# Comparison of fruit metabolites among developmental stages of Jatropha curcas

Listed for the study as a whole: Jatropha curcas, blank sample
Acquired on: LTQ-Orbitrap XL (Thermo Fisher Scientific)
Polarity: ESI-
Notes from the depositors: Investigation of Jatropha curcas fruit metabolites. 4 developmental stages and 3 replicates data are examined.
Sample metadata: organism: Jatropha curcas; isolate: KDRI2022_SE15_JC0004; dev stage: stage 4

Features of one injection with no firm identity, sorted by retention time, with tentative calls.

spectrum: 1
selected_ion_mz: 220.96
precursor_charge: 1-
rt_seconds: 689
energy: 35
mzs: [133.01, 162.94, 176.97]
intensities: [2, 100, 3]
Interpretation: Ion formula probably C8H5Cl2O3-. The selected precursor is its M+2 isotope peak.

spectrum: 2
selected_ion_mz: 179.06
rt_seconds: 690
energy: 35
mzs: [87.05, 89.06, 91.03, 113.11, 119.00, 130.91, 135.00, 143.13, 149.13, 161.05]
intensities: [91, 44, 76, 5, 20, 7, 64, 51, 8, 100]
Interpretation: Composition C6H11O6-; not identified further. Another ion of the same compound would help confirm this.

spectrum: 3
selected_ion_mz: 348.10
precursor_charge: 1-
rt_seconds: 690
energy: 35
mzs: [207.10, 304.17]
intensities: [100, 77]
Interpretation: Tentatively Ampicillin, CC1(C)SC2C(NC(=O)C(N)c3ccccc3)C(=O)N2C1C(=O)O or a related isomer (C16H19N3O4S, [M-H]-). This scan alone may not settle the call.
Candidates for C16H19N3O4S [M-H]-, with the chance of each: Ampicillin, CC1(C)SC2C(NC(=O)C(N)c3ccccc3)C(=O)N2C1C(=O)O (68%) | Penicillin T, CC1(C)SC2C(NC(=O)Cc3ccc(N)cc3)C(=O)N2C1C(=O)O (3%) | none of these (29%)

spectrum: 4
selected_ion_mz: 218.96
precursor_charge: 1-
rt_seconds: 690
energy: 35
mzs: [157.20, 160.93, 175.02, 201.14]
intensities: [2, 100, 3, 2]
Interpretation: Composition C8H5Cl2O3-; not identified further. This scan alone may not settle the call.

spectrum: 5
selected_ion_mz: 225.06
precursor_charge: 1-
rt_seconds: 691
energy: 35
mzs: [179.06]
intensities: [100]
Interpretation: Composition C7H13O8-; not identified further. This scan alone may not settle the call.

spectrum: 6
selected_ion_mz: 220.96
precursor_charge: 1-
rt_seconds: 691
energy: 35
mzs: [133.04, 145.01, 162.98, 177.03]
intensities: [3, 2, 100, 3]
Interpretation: Ion formula probably C8H5Cl2O3-. The selected precursor is its M+2 isotope peak.

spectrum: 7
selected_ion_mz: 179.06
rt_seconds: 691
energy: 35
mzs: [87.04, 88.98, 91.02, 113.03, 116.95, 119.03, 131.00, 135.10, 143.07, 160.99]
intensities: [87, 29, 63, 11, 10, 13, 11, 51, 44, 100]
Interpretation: Composition C6H11O6-; not identified further. Another ion of the same compound would help confirm this.

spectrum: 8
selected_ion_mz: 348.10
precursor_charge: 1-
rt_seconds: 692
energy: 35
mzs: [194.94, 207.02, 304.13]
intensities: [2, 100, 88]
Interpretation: Tentatively Ampicillin, CC1(C)SC2C(NC(=O)C(N)c3ccccc3)C(=O)N2C1C(=O)O or a related isomer (C16H19N3O4S, [M-H]-). This scan alone may not settle the call.
Candidates for C16H19N3O4S [M-H]-, with the chance of each: Ampicillin, CC1(C)SC2C(NC(=O)C(N)c3ccccc3)C(=O)N2C1C(=O)O (68%) | Penicillin T, CC1(C)SC2C(NC(=O)Cc3ccc(N)cc3)C(=O)N2C1C(=O)O (3%) | none of these (29%)
